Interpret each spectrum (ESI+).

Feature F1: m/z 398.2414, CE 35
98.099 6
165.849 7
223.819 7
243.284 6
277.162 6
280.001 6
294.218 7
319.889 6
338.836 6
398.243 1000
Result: The ion is C21H33N3NaO3+. Another ion of the same compound would help confirm this. Retention 9.7 min.

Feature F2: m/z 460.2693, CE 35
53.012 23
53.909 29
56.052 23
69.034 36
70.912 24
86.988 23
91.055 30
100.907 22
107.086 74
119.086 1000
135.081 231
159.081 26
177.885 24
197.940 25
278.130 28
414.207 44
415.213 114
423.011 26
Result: Precursor loses C2H7N to 415.213. Tentative formulas, best first: C26H38NO6+, score 0.85. Assuming C26H38NO6+: assigned ions: 415.213 C24H31O6+, 135.081 C9H11O+, 119.086 C9H11+, 107.086 C8H11+. Retention 9.7 min.

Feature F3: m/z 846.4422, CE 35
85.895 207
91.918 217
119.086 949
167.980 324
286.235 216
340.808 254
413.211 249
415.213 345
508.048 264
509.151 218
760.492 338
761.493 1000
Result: Best ion formula, uncertain: C48H64NO12+. Another ion of the same compound would help confirm this. Some main peaks are unassigned, so the spectrum may be mixed. Retention 9.7 min.

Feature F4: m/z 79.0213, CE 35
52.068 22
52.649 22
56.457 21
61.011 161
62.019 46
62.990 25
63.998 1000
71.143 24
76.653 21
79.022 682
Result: C2H6OS, seen as [M+H]+; assigned to Dimethyl sulfoxide, C[S+](C)[O-]. Retention 9.7 min.
Possible structures for C2H6OS [M+H]+ (probability): Dimethyl sulfoxide, C[S+](C)[O-]: 90%; none of these: 10%
Peak assignments: 79.022 = C2H7OS+ (precursor); 61.011 = C2H5S+ (H2O lost)

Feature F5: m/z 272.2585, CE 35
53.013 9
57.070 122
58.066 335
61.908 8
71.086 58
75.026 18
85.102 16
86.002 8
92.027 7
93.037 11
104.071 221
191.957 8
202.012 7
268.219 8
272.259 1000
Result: [M+H]+ of C16H33NO2; probably 2-(Dodecyldimethylammonio)acetate, CCCCCCCCCCCC[N+](C)(C)CC(=O)[O-] or a near isomer. Retention 9.8 min.
Possible structures for C16H33NO2 [M+H]+ (probability): 2-(Dodecyldimethylammonio)acetate, CCCCCCCCCCCC[N+](C)(C)CC(=O)[O-]: 82%; none of these: 18%
Peak assignments: 272.259 = C16H34NO2+ (precursor); 104.071 = C4H10NO2+; 85.102 = C6H13+; 71.086 = C5H11+; 58.066 = C3H8N+; 57.070 = C4H9+

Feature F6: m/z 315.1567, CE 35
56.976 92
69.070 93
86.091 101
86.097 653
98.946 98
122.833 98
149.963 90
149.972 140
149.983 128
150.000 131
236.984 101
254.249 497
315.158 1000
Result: Small ions: 86.097 C5H12N+, 69.070 C5H9+. Possible markers: 86.097 (leucine or isoleucine immonium). Retention 9.8 min.

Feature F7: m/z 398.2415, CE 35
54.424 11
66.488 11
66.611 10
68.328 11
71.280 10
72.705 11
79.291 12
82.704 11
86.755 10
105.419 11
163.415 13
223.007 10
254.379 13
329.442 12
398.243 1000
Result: The ion is C21H33N3NaO3+. Another ion of the same compound would help confirm this. Retention 9.8 min.

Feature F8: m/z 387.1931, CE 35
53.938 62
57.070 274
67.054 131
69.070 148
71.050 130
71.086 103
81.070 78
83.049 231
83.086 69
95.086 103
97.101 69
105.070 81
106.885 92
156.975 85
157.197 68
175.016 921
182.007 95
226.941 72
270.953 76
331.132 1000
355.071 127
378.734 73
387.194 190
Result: Best ion formula, uncertain: C21H27N2O5+. A better scan would help confirm this. Retention 9.8 min.

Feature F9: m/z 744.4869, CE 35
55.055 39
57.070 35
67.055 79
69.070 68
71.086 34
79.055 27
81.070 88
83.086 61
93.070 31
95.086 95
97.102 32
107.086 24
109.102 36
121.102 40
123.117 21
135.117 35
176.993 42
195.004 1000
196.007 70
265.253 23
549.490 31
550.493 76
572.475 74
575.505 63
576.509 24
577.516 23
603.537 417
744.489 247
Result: Best ion formula, uncertain: C38H73NaO10P+. Retention 9.8 min.

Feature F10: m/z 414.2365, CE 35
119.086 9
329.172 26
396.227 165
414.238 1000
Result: Likely formula C21H33N3O4 ([M+Na]+, ion C21H33N3NaO4+). Another ion of the same compound would help confirm this. Retention 9.8 min.
Peak assignments: 414.238 = C21H33N3NaO4+ (precursor); 396.227 = C21H31N3NaO3+ (H2O lost); 329.172 = C16H24N3NaO3+•; 119.086 = C9H11+

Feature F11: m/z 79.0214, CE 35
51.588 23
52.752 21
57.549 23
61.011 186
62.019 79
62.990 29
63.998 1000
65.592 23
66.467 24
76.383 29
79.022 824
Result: C2H6OS, seen as [M+H]+; assigned to Dimethyl sulfoxide, C[S+](C)[O-]. Retention 9.8 min.
Possible structures for C2H6OS [M+H]+ (probability): Dimethyl sulfoxide, C[S+](C)[O-]: 90%; none of these: 10%
Peak assignments: 79.022 = C2H7OS+ (precursor); 61.011 = C2H5S+ (H2O lost)

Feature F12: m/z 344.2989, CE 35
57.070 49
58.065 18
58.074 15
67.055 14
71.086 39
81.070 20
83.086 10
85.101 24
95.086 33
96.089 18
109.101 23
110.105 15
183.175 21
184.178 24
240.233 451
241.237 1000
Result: The ion is C19H39N2O3+. The selected precursor is its M+1 isotope peak. Retention 9.9 min.

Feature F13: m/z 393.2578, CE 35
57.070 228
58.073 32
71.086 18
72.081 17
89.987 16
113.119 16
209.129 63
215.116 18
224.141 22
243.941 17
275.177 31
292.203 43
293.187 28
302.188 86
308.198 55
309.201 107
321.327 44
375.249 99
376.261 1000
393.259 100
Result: Best ion formula, uncertain: C21H34N3O4+. The selected precursor is its M+1 isotope peak. Retention 9.9 min.

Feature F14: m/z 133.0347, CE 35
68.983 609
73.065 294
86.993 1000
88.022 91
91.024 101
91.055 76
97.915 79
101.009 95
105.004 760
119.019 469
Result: Reads as magnesium adduct ion (MgC3H9O4+). The spectrum may be mixed. Retention 9.9 min.

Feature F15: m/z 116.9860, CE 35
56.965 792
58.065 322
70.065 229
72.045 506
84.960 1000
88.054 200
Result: Likely inorganic or metal-containing ion. A better scan would help confirm this. Retention 9.9 min.

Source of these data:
Organism or sample type: Vibrio cholerae
Mass spectrometer: Thermo Fusion Orbitrap
Material: bacterial cells
Strain: N16961 background
Method: rp pos
Run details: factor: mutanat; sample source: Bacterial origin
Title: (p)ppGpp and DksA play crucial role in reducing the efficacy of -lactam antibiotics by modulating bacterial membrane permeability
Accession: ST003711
